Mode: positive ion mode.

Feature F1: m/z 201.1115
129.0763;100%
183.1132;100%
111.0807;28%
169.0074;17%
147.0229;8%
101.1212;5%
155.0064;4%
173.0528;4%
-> Best ion formula, uncertain: C10H17O4+. A better scan would help confirm this. Some main peaks are unassigned, so the spectrum may be mixed. Observed at 1.0 min.

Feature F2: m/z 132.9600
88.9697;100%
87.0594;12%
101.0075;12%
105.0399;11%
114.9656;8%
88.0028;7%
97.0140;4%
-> Reads as inorganic or metal-containing ion. A better scan would help confirm this. Observed at 1.0 min.

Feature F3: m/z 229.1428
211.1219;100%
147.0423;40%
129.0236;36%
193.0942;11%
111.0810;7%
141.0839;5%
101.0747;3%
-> Best ion formula, uncertain: C12H21O4+. A better scan would help confirm this. Some main peaks are unassigned, so the spectrum may be mixed. Observed at 1.0 min.

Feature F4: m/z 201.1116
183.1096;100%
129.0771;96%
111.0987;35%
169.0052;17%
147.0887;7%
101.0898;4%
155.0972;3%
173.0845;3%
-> Best ion formula, uncertain: C10H17O4+. A better scan would help confirm this. Some main peaks are unassigned, so the spectrum may be mixed. Observed at 1.0 min.

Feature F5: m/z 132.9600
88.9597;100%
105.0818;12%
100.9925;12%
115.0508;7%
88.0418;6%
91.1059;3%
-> Reads as inorganic or metal-containing ion. A better scan would help confirm this. Observed at 1.1 min.

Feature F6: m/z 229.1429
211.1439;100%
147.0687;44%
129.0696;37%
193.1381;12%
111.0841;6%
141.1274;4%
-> Best ion formula, uncertain: C12H21O4+. A better scan would help confirm this. Some main peaks are unassigned, so the spectrum may be mixed. Observed at 1.1 min.

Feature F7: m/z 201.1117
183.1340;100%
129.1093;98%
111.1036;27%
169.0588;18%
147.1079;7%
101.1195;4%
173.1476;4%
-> Best ion formula, uncertain: C10H17O4+. A better scan would help confirm this. Some main peaks are unassigned, so the spectrum may be mixed. Observed at 1.1 min.

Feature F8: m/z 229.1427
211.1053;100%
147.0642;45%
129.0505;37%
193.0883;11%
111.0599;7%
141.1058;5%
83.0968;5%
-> Best ion formula, uncertain: C12H21O4+. A better scan would help confirm this. Some main peaks are unassigned, so the spectrum may be mixed. Observed at 1.1 min.

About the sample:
Organism or sample type: Homo sapiens
Instrument: LTQ Orbitrap Velos (Thermo Scientific)
Material: maternal plasma
Dataset: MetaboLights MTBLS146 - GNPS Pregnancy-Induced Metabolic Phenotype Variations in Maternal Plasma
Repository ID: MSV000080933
